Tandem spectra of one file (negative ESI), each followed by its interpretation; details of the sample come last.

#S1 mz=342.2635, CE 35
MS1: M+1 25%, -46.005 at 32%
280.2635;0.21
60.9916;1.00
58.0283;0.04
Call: The ion is C19H36NO4-. Another ion of the same compound would help confirm this. Much of the strong signal is not assigned to this ion. It comes off at 1.5 min.

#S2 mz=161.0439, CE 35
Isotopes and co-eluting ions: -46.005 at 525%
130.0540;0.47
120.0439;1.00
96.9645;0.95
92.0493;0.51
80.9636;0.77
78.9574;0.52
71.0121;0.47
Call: Tentative composition C6H9O5-. Another ion of the same compound would help confirm this. Much of the strong signal is not assigned to this ion. It comes off at 3.0 min.

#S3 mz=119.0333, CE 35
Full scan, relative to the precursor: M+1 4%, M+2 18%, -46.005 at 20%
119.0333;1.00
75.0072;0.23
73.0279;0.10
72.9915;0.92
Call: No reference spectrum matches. No formula scored well. Precursor loses CH2O2 to 73.0279, C2H6O to 72.9915. It comes off at 4.5 min.

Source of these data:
Organism or sample type: Mus musculus
Acquired on: Thermo Q Exactive Orbitrap
Preparation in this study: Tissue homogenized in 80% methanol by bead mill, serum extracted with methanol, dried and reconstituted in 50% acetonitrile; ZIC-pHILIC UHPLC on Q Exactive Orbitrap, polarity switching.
Sample: material: maternal serum; health: normal pregnancy (euglycemic); treatment: 13C-glucose infusion of dam for 3 hours; time: embryonic day 15; genotype: wild type dam
Dataset: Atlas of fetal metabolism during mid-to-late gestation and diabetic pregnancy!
